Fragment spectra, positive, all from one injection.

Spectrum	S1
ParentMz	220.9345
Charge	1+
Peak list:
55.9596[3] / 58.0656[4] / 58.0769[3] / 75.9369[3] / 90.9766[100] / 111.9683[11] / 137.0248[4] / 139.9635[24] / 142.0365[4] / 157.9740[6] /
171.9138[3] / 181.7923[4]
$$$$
Reads as inorganic or metal-containing ion. Eluted at 284 s.

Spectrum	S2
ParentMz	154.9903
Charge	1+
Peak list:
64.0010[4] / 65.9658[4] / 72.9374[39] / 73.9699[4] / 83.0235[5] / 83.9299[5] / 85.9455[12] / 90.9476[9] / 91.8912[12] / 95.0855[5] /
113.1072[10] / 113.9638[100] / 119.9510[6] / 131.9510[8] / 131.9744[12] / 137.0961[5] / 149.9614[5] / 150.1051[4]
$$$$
Reads as inorganic or metal-containing ion. Eluted at 260 s.

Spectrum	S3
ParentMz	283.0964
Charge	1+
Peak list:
149.0235[5] (C8H5O3+) / 179.0340[100] (C9H7O4+) / 180.0374[9] / 197.0448[43] / 198.0482[3] / 283.0963[32] (C17H15O4+ (precursor))
$$$$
C17H15O4+; most likely C17H14O4 as [M+H]+. No structure assigned. Eluted at 260 s.

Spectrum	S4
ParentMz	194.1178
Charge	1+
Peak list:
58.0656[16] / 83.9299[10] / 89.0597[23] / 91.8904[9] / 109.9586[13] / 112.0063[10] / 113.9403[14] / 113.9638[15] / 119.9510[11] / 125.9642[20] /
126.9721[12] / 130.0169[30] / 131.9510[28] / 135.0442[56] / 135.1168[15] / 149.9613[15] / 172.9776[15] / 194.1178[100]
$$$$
Ion formula probably C11H16NO2+. This scan alone may not settle the call. Eluted at 254 s.

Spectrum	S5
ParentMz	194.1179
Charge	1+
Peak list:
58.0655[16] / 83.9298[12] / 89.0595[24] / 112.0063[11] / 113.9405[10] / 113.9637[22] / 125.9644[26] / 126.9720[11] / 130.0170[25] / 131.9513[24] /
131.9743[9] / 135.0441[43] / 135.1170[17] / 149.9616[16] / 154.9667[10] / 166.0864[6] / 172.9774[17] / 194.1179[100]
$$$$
Composition C11H16NO2+; not identified further. This scan alone may not settle the call. Eluted at 278 s.

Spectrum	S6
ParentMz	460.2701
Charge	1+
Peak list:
81.0701[9] (C6H9+) / 85.0285[8] (C4H5O2+) / 90.9767[8] / 91.8904[7] / 119.0857[100] (C9H11+) / 120.0890[8] / 130.0500[23] / 133.0863[7] / 135.0805[22] (C9H11O+) / 162.0218[12] /
164.8613[7] / 165.0911[6] (C10H13O2+) / 177.9259[6] / 185.8772[6] / 271.9386[6] / 288.1405[6] / 323.0515[7] / 332.8490[6]
$$$$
C27H34N5O2+; most likely C27H33N5O2 as [M+H]+. No structure assigned. Eluted at 278 s.
Ranked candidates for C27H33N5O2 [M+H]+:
- 14% CN1CCC(N2CCN(C(=O)C(NC(=O)c3ccc4cc[nH]c4c3)c3ccccc3)CC2)CC1
- 86% none of these

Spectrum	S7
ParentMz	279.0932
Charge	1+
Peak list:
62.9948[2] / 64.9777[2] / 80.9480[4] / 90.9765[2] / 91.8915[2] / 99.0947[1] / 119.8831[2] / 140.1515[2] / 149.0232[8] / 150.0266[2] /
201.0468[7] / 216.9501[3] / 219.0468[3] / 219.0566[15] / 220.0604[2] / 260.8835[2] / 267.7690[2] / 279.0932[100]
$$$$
Ion formula probably C18H16OP+. Eluted at 253 s.

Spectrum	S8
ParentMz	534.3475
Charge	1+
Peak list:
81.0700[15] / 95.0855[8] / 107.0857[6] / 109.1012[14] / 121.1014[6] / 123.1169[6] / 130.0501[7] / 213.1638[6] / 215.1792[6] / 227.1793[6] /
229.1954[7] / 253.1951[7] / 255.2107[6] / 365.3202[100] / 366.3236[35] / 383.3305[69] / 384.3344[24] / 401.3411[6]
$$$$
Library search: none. Formula: undetermined. By mass alone: 130.0501 C5H8NO3+, 123.1169 C9H15+, 121.1014 C9H13+, 109.1012 C8H13+, 107.0857 C8H11+, 95.0855 C7H11+, 81.0700 C6H9+. Eluted at 261 s.

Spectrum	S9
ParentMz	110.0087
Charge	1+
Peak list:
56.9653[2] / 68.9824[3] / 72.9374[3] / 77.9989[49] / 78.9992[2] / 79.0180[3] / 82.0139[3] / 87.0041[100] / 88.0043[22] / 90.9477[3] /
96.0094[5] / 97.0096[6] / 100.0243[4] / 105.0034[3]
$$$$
Reads as magnesium adduct ion (MgC3H4NO2+). Eluted at 289 s.

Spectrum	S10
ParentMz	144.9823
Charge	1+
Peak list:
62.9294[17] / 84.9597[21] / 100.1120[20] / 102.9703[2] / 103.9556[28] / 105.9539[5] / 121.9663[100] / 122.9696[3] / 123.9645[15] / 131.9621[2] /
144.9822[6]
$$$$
Reads as inorganic or metal-containing ion. Eluted at 259 s.

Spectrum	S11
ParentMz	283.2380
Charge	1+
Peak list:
57.0703[15] (C4H9+) / 81.0699[23] (C6H9+) / 82.0318[12] / 95.0855[48] (C7H11+) / 100.1118[11] (C6H14N+) / 109.1014[52] (C8H13+) / 123.1168[33] (C9H15+) / 169.1335[22] (C9H17N2O+) / 179.0340[57] / 181.0493[38] /
190.8307[13] / 193.1956[64] (C14H25+) / 197.0444[19] / 213.7922[11] / 253.2276[34] (C15H29N2O+) / 255.0643[23] / 270.0518[100] / 283.2379[90] (C16H31N2O2+ (precursor))
$$$$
C16H31N2O2+; most likely C16H30N2O2 as [M+H]+. No structure assigned. This scan alone may not settle the call. Eluted at 257 s.

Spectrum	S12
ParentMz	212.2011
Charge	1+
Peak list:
55.0546[2] (C4H7+) / 57.0703[2] (C4H9+) / 61.0401[1] / 69.0702[3] (C5H9+) / 72.0446[2] (C3H6NO+) / 73.0399[9] / 83.0856[3] (C6H11+) / 84.9595[1] / 88.0757[3] (C4H10NO+) / 88.9525[3] /
91.8918[2] / 95.0855[2] (C7H11+) / 97.1012[4] (C7H13+) / 107.0856[1] (C8H11+) / 121.1013[1] / 170.1540[5] (C10H20NO+) / 170.1902[1] (C11H24N+) / 212.2010[100] (C13H26NO+ (precursor))
$$$$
C13H26NO+; most likely C13H25NO as [M+H]+. No structure assigned. Eluted at 274 s.
Ranked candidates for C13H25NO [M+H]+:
- 28% N-Ethyl-4-menthane-3-carboxamide, CCNC(=O)C1CC(C)CCC1C(C)C
- 72% none of these

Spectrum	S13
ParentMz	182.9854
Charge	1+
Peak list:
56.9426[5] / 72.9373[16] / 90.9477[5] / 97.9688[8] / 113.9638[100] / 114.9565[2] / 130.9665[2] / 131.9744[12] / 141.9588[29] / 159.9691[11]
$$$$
Reads as inorganic or metal-containing ion. Eluted at 271 s.

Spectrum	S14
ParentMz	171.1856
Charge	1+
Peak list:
72.0447[4] / 72.0810[3] / 86.0963[3] / 88.9525[28] / 89.0709[8] / 100.1120[100] (C6H14N+) / 101.1155[7] / 106.9631[4] / 111.0804[2] / 113.1073[3] /
128.1436[8] (C8H18N+) / 130.0171[3] / 130.0612[4] / 130.9666[4] / 142.1467[11] / 148.0275[5] / 148.9769[5] / 171.1857[7] (C10H23N2+ (precursor))
$$$$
C10H23N2+; most likely C10H22N2 as [M+H]+. No structure assigned. Eluted at 265 s.
Ranked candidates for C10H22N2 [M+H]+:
- 17% N,N,N',N'-tetraethylethene-1,2-diamine, CCN(C=CN(CC)CC)CC
- 83% none of these

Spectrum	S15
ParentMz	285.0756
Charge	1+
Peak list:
77.9805[1] / 90.9768[1] / 103.0541[1] (C8H7+) / 108.1193[1] / 131.0494[11] (C9H7O+) / 132.0527[1] / 155.8451[1] / 179.0701[1] / 181.0496[20] (C9H9O4+) / 182.0531[2] /
199.0246[1] / 199.0603[2] / 200.0637[1] / 240.2321[8] / 241.2355[1] / 270.0522[9] (C15H10O5+•) / 271.0558[2] / 285.0756[100] (C16H13O5+ (precursor))
$$$$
C16H13O5+; most likely C16H12O5 as [M+H]+. No structure assigned. Eluted at 253 s.
Ranked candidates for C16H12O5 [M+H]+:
- 6% Genkwanin, COc1cc(O)c2c(=O)cc(-c3ccc(O)cc3)oc2c1
- 4% Acacetin, COc1ccc(-c2cc(=O)c3c(O)cc(O)cc3o2)cc1
- 4% biochanin A, COc1ccc(-c2coc3cc(O)cc(O)c3c2=O)cc1
- 86% none of these

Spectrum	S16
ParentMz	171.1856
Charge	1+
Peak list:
55.0548[3] / 72.0448[8] / 72.0812[3] / 86.0965[4] / 88.9525[25] / 89.0710[10] / 91.8916[5] / 100.1121[100] (C6H14N+) / 101.1156[6] / 109.1014[3] /
128.1437[8] (C8H18N+) / 130.0616[5] / 130.9669[4] / 142.1469[6] / 148.0275[5] / 148.9773[4] / 149.9408[3] / 171.1858[4] (C10H23N2+ (precursor))
$$$$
C10H23N2+; most likely C10H22N2 as [M+H]+. No structure assigned. Eluted at 293 s.

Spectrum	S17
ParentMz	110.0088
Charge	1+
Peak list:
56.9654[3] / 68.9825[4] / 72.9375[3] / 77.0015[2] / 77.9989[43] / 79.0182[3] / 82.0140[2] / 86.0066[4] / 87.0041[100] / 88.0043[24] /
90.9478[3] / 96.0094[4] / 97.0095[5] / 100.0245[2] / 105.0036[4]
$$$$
Reads as magnesium adduct ion (MgC3H4NO2+). Eluted at 263 s.

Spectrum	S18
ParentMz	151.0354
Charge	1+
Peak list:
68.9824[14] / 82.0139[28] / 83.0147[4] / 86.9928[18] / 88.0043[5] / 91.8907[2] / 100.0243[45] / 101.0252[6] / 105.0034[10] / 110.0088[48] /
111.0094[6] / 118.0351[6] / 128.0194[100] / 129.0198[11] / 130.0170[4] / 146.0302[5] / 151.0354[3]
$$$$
Reads as magnesium adduct ion (MgC5H7N2O2+). Eluted at 280 s.

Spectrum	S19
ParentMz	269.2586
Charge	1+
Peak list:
59.0724[6] / 61.0400[20] / 67.0196[6] / 68.0193[5] / 73.0399[59] (C2H5N2O+) / 83.0857[17] (C6H11+) / 91.8918[16] / 97.1012[22] (C7H13+) / 131.0493[19] / 134.9814[7] /
167.0336[32] / 214.0697[8] / 226.2532[19] (C15H32N+) / 257.7700[7] / 269.2585[100] (C16H33N2O+ (precursor))
$$$$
Composition C16H33N2O+; not identified further. This scan alone may not settle the call. Eluted at 286 s.

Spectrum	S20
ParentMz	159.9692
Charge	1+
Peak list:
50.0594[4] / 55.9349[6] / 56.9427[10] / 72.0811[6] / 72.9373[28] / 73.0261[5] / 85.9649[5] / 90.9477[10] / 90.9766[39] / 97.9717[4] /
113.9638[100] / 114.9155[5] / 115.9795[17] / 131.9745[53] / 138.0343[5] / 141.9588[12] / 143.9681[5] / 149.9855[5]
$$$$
Reads as inorganic or metal-containing ion. Eluted at 293 s.

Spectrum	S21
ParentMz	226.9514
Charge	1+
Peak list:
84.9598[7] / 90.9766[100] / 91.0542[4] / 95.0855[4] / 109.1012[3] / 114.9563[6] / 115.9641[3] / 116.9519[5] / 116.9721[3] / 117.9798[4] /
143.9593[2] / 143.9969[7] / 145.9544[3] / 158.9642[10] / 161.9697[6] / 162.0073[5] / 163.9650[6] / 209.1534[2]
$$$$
Reads as inorganic or metal-containing ion. Eluted at 271 s.

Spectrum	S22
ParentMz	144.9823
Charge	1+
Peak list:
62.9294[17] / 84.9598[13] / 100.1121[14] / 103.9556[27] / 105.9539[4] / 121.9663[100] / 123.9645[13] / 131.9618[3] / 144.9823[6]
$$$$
Reads as inorganic or metal-containing ion. Eluted at 280 s.

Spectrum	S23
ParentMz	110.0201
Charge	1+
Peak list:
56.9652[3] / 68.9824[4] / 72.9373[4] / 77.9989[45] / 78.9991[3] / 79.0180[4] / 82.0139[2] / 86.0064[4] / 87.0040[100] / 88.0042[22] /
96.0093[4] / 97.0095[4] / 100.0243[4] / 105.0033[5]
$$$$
Reads as magnesium adduct ion (MgC2H4N3O+). Eluted at 283 s.

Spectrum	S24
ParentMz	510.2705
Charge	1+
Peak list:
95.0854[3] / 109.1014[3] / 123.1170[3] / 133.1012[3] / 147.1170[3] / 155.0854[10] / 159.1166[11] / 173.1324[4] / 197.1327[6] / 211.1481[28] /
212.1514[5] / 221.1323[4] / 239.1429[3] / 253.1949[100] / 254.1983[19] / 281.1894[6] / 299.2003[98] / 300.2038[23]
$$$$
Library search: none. Formula: undetermined. By mass alone: 159.1166 C12H15+, 155.0854 C12H11+. Eluted at 262 s.

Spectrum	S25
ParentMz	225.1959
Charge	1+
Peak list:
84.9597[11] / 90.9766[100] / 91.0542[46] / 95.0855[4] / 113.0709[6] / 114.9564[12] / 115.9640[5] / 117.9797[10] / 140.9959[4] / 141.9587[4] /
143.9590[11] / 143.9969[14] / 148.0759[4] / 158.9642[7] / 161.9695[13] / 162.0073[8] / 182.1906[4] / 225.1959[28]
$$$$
Ion formula probably C13H25N2O+. This spectrum alone may not be enough to confirm it. Some main peaks are unassigned, so the spectrum may be mixed. Eluted at 266 s.

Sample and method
Species: Mus sp.
Acquired on: Q Exactive
Material: large intestine lumen contents
Dataset: Mice GI lumen contents
Tags: Metabolomics, Mice, Mice GI contents
MassIVE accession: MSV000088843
